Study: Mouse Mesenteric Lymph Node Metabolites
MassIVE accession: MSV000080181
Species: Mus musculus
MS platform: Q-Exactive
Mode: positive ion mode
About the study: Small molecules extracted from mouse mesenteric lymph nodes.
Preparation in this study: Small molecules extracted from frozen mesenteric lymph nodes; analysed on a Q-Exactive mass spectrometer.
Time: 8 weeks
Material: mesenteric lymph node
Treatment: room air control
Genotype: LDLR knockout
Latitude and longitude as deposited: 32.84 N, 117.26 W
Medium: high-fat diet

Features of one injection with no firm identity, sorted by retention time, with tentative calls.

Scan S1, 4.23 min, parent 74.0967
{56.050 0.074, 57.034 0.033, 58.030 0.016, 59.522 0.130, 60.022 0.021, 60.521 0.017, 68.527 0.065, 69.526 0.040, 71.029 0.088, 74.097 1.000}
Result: Tentative composition C4H12N+.

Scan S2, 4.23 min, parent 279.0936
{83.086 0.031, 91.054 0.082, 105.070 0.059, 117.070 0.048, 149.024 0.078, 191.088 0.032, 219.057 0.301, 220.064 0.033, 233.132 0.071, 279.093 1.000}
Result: Tentative composition C18H16OP+.

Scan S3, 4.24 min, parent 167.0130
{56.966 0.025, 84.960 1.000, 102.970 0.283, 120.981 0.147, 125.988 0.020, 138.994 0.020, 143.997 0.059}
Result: Likely inorganic or metal-containing ion. (p = 0.80)

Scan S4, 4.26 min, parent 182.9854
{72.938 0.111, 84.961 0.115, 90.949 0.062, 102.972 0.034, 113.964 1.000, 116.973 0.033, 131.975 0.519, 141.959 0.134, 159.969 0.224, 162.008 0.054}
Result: Likely inorganic or metal-containing ion. (p = 0.80)

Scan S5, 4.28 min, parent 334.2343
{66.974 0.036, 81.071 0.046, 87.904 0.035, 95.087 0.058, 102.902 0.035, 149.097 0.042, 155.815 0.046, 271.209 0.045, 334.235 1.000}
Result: Tentative composition C18H33NNaO3+. This ion alone may not settle the call.

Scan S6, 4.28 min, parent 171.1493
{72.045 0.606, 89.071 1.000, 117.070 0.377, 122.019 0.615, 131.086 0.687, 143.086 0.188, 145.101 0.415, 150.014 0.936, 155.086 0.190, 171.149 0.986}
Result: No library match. Formula: undetermined. By mass alone: 89.071 C3H9N2O+, 72.045 C3H6NO+.

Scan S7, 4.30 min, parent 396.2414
{57.070 0.394 (C4H9+), 71.086 0.509 (C5H11+), 81.070 0.310 (C6H9+), 121.101 0.501 (C9H13+), 139.112 0.189 (C9H15O+), 141.128 1.000 (C9H17O+), 183.138 0.642 (C11H19O2+), 279.231 0.622, 280.235 0.184, 361.204 0.523 (C18H33O5S+ loss of H2O + NH3)}
Result: Ion C18H38NO6S+, likely [M+NH4]+ of C18H34O6S; structure open. A better scan would help confirm this. (p = 0.72)

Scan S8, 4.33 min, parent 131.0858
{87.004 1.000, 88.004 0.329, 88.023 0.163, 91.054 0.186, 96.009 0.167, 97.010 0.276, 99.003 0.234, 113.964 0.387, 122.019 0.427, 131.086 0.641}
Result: Tentative composition C10H11+. Much of the strong signal is not assigned to this ion.

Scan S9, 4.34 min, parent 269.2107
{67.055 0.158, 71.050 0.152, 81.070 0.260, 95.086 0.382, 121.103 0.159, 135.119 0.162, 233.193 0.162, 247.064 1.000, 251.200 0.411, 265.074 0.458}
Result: Tentative composition C16H29O3+.

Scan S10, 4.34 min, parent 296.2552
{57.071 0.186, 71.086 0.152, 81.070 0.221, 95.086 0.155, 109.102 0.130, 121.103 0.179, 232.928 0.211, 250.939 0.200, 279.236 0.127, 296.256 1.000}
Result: Likely inorganic or metal-containing ion. A better scan would help confirm this. (p = 0.77)

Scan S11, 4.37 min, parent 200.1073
{74.097 0.006, 106.065 0.077 (C7H8N+ loss of C6H6O), 107.073 0.024, 108.044 0.095 (C6H6NO+ loss of C7H8), 109.052 0.206, 110.056 0.015, 128.951 0.006, 183.081 0.008, 185.084 0.008, 200.107 1.000 (C13H14NO+ precursor)}
Result: Ion C13H14NO+, likely [M+H]+ of C13H13NO; structure open. (p = 1.00).
Candidates for C13H13NO [M+H]+, with the chance of each: p-(p-Toluidino)phenol, Cc1ccc(Nc2ccc(O)cc2)cc1 (16%); 4-(2-methylanilino)phenol, Cc1ccccc1Nc1ccc(O)cc1 (3%); other (81%)

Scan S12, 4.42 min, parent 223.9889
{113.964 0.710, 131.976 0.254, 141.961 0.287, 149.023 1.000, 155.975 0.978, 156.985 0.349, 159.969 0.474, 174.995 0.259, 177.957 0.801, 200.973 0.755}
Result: Likely inorganic or metal-containing ion. (p = 0.80)

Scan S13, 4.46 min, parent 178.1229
{58.066 0.208 (C3H8N+ loss of C8H8O), 88.022 0.068, 91.054 0.148 (C7H7+ loss of C4H9NO), 119.049 0.565 (C8H7O+ loss of C3H9N), 120.053 0.062, 149.023 0.163, 150.027 0.098, 155.975 0.083, 172.953 0.072, 178.123 1.000 (C11H16NO+ precursor)}
Result: Ion C11H16NO+, likely [M]+ of C11H16NO; structure open. A better scan would help confirm this. (p = 0.84).
Candidates for C11H16NO [M]+, with the chance of each: (2-formylphenyl)methyl-trimethylazanium, C[N+](C)(C)Cc1ccccc1C=O (29%); (3-formylphenyl)methyl-trimethylazanium, C[N+](C)(C)Cc1cccc(C=O)c1 (23%); trimethyl(phenacyl)azanium, C[N+](C)(C)CC(=O)c1ccccc1 (8%); other (40%)

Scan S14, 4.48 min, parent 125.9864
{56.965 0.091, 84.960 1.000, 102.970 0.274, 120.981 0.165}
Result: Likely calcium adduct ion: CaC3H4NO2+. (p = 0.65)

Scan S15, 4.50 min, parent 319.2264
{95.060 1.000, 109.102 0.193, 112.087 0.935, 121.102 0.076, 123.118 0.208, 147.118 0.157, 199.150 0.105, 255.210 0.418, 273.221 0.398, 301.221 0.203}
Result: Ion formula C20H31O3+; adduct and structure open.

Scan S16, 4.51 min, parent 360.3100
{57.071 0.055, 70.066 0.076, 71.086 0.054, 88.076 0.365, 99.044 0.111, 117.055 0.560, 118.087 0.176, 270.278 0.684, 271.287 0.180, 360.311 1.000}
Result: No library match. Ranked ion formulas (unconfirmed): C20H42NO4+, score 0.85. Under C20H42NO4+: fragments: 270.278 C17H36NO+, 117.055 C5H9O3+, 99.044 C5H7O2+, 71.086 C5H11+, 57.071 C4H9+.

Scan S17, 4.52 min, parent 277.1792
{57.070 0.172 (C4H9+), 81.070 0.176 (C6H9+ loss of C11H16O3), 91.054 0.254 (C7H7+ loss of C10H18O3), 95.086 0.147 (C7H11+ loss of C10H14O3), 105.070 0.237 (C8H9+ loss of C9H16O3), 117.071 0.204 (C9H9+ loss of C8H16O3), 233.135 0.268, 235.169 1.000 (C15H23O2+ loss of C2H2O), 236.173 0.196, 277.179 0.903 (C17H25O3+ precursor)}
Result: Ion C17H25O3+, likely [M+H]+ of C17H24O3; structure open. (p = 0.84).
Candidates for C17H24O3 [M+H]+, with the chance of each: (2,6-ditert-butyl-4-formylphenyl) acetate, CC(=O)Oc1c(C(C)(C)C)cc(C=O)cc1C(C)(C)C (17%); (2,4-ditert-butyl-6-formylphenyl) acetate, CC(=O)Oc1c(C=O)cc(C(C)(C)C)cc1C(C)(C)C (3%); other (80%)

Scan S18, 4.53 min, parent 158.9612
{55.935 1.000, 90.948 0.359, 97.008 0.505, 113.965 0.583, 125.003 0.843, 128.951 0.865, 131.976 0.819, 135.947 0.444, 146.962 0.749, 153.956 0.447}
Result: Likely inorganic or metal-containing ion. (p = 0.80)

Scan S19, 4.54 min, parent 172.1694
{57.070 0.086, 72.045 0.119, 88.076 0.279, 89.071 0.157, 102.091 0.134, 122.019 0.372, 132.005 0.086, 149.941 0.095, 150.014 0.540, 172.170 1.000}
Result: Ion formula C10H22NO+; adduct and structure open.

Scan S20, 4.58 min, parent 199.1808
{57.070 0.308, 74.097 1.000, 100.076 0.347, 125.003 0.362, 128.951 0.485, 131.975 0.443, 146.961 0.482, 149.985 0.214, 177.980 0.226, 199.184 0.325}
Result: Ion C11H23N2O+, likely [M+H]+ of C11H22N2O; structure open. Much of the strong signal is not assigned to this ion.

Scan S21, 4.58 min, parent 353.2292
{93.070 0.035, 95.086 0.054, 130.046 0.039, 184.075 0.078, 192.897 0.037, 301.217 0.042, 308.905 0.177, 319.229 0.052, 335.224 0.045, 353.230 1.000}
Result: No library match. Formula: undetermined. By mass alone: 95.086 C7H11+, 93.070 C7H9+.

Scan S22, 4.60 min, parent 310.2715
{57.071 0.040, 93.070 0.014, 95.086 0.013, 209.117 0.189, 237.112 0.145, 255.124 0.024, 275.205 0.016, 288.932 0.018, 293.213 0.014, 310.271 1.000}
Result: Tentative composition C17H37NNaO2+. This ion alone may not settle the call.

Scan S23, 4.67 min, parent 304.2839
{56.050 0.053 (C3H6N+), 57.070 0.036 (C4H9+), 58.066 0.052 (C3H8N+), 74.060 0.091 (C3H8NO+), 88.076 0.097 (C4H10NO+), 118.086 0.045 (C5H12NO2+ loss of C12H26O), 122.081 0.099 (C4H12NO3+ loss of C13H26), 256.263 0.381 (C16H34NO+ loss of CH4O2), 257.267 0.087, 304.284 1.000 (C17H38NO3+ precursor)}
Result: [M+H]+ of C17H37NO3; a weak lead is N,N-bis(2-hydroxyethyl)tridecan-1-amine oxide, CCCCCCCCCCCCC[N+]([O-])(CCO)CCO or something close to it. (p = 0.55).
Candidates for C17H37NO3 [M+H]+, with the chance of each: N,N-bis(2-hydroxyethyl)tridecan-1-amine oxide, CCCCCCCCCCCCC[N+]([O-])(CCO)CCO (55%); other (45%)

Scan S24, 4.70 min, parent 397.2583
{101.060 0.115 (C5H9O2+), 107.049 0.244 (C7H7O+ hydroxybenzyl), 119.070 0.097 (C5H11O3+ (*CC(CO)(CO)CO)), 149.060 0.265 (C9H9O2+), 163.112 0.154 (C11H15O+), 219.174 0.109 (C15H23O+ (*Cc1cc(C(C)(C)C)c(O)c(C(C)(C)C)c1)), 267.122 1.000 (C14H19O5+ loss of C8H18O), 268.126 0.173, 285.133 0.250 (C14H21O6+ loss of C8H16), 323.185 0.194 (C18H27O5+ loss of C4H10O)}
Result: Likely CC(C)(C)c1cc(CCC(=O)OCC(CO)(CO)CO)cc(C(C)(C)C)c1O (C22H36O6, [M+H]+). Likely class: Fatty Acyls. (p = 0.71).
Candidates for C22H36O6 [M+H]+, with the chance of each: CC(C)(C)c1cc(CCC(=O)OCC(CO)(CO)CO)cc(C(C)(C)C)c1O (71%); CC(C)(C)c1cc(CCC(=O)C(O)C(CO)(CO)CO)cc(C(C)(C)C)c1O (3%); other (26%)

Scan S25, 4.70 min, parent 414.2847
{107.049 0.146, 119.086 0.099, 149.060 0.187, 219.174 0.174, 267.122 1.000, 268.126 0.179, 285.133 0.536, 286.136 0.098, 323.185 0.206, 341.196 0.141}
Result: Ion formula C22H40NO6+; adduct and structure open. Much of the strong signal is not assigned to this ion.

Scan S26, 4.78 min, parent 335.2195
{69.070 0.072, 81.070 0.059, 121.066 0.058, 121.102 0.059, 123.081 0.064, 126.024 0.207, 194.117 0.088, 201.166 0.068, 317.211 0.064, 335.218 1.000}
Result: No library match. Formula: undetermined. By mass alone: 123.081 C8H11O+, 121.102 C9H13+, 121.066 C8H9O+, 81.070 C6H9+, 69.070 C5H9+.

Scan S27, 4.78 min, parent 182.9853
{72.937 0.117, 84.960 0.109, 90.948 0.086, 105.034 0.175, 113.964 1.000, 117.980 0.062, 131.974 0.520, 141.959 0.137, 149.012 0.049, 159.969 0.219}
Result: Likely inorganic or metal-containing ion. (p = 0.80)

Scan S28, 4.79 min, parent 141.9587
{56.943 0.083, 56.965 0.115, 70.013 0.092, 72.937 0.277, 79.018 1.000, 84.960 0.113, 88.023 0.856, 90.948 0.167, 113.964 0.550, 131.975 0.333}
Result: Likely inorganic or metal-containing ion. (p = 0.80)

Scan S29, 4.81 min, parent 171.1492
{55.055 0.092 (C4H7+ loss of C5H12N2O), 72.045 0.700 (C3H6NO+ loss of C6H13N), 83.086 0.193 (C6H11+ loss of C3H8N2O), 89.071 1.000 (C3H9N2O+ loss of C6H10), 122.019 0.398, 132.006 0.108, 148.977 0.105, 149.940 0.186, 150.014 0.655, 171.149 0.966 (C9H19N2O+ precursor)}
Result: [M+H]+ of C9H18N2O; best candidate, uncertain: 3-Cyclohexyl-1,1-dimethylurea, CN(C)C(=O)NC1CCCCC1. (p = 0.61).
Candidates for C9H18N2O [M+H]+, with the chance of each: 3-Cyclohexyl-1,1-dimethylurea, CN(C)C(=O)NC1CCCCC1 (61%); other (39%)

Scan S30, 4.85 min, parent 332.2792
{83.086 0.190 (C6H11+), 93.070 0.122 (C7H9+), 95.086 0.447 (C7H11+), 107.086 0.270 (C8H11+), 109.101 0.284 (C8H13+), 121.101 0.257 (C9H13+), 135.117 1.000 (C10H15+ loss of C8H23NO4), 136.120 0.123, 153.127 0.268 (C10H17O+ loss of C8H21NO3), 191.180 0.418}
Result: Ion C18H38NO4+, likely [M+NH4]+ of C18H34O4; structure open. (p = 0.88).
Candidates for C18H34O4 [M+NH4]+, with the chance of each: CC(C)CC(C)(C#CC(C)(CC(C)C)OCCO)OCCO (29%); other (71%)

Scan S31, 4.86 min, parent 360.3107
{83.086 0.203 (C6H11+), 93.070 0.157 (C7H9+), 95.086 0.275 (C7H11+), 107.086 0.221 (C8H11+), 109.101 0.243 (C8H13+), 121.101 0.191 (C9H13+), 135.117 1.000 (C10H15+), 153.128 0.227 (C10H17O+), 191.180 0.615 (C14H23+ loss of C6H19NO4), 192.186 0.140}
Result: Tentative composition C20H42NO4+. (p = 0.58).
Candidates for C20H38O4 [M+NH4]+, with the chance of each: 3-hexanoyloxytetradecanoic acid, CCCCCCCCCCCC(CC(=O)O)OC(=O)CCCCC (6%); 8-hexanoyloxytetradecanoic acid, CCCCCCC(CCCCCCC(=O)O)OC(=O)CCCCC (4%); other (90%)

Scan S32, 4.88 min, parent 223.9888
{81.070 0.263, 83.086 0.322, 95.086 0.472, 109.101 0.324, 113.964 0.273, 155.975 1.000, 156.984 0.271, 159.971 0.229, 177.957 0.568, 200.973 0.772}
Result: Likely inorganic or metal-containing ion. (p = 0.80)

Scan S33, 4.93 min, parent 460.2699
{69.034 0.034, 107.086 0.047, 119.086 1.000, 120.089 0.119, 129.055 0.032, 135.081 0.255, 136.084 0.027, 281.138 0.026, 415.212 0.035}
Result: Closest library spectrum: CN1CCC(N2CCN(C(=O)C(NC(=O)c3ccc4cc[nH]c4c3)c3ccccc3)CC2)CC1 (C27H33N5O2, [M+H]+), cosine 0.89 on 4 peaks; too weak to name it. Formula: undetermined. By mass alone: 119.086 C9H11+.

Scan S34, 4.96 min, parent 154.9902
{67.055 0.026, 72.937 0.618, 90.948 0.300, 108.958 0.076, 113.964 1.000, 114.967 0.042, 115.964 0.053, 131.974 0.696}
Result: Likely inorganic or metal-containing ion. (p = 0.80)
